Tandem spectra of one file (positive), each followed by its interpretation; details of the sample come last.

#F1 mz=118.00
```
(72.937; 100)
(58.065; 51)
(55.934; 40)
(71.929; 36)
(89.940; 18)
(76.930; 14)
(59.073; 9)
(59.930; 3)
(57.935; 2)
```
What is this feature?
Reads as inorganic or metal-containing ion. Confidence 0.80. Elutes at 686 s.

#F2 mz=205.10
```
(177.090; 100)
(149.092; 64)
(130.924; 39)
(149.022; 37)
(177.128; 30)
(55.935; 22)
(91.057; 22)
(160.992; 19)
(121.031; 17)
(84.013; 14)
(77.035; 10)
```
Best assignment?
Reads as inorganic or metal-containing ion. A better scan would help confirm this. Confidence 0.78. Elutes at 693 s.

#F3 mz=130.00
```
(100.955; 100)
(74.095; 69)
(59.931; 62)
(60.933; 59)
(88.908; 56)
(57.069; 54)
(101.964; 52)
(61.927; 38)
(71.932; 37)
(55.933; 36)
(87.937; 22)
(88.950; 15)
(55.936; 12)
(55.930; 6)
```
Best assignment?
Reads as inorganic or metal-containing ion. A better scan would help confirm this. Confidence 0.78. Elutes at 693 s.

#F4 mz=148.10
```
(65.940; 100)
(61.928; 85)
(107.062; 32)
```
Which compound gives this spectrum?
Reads as inorganic or metal-containing ion. A better scan would help confirm this. Confidence 0.78. Elutes at 690 s.

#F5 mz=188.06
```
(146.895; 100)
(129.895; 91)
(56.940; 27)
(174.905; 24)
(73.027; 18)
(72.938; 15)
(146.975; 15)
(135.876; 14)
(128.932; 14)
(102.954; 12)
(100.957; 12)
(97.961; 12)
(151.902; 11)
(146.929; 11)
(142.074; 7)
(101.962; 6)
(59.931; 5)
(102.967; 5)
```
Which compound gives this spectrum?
Reads as inorganic or metal-containing ion. Confidence 0.80. Elutes at 692 s.

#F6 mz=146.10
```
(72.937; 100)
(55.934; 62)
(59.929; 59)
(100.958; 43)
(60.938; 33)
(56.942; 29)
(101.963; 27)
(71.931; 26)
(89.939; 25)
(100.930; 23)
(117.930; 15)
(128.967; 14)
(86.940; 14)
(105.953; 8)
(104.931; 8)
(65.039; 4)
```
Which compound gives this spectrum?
Reads as inorganic or metal-containing ion. Confidence 0.80. Elutes at 685 s.

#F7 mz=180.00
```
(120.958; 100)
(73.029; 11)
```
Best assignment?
Reads as inorganic or metal-containing ion. A better scan would help confirm this. Confidence 0.78. Elutes at 693 s.

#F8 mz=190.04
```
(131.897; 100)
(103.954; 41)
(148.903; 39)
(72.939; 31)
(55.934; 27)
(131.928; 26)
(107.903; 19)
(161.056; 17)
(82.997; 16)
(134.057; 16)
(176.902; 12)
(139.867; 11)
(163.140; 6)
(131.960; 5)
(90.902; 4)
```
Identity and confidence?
Reads as inorganic or metal-containing ion. A better scan would help confirm this. Confidence 0.78. Elutes at 690 s.

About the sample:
Sample origin: Mus musculus
Acquired on: ABI Sciex 5600 TripleTOF
Run details: genotype: wild type; treatment: PCB126; material: serum
Study: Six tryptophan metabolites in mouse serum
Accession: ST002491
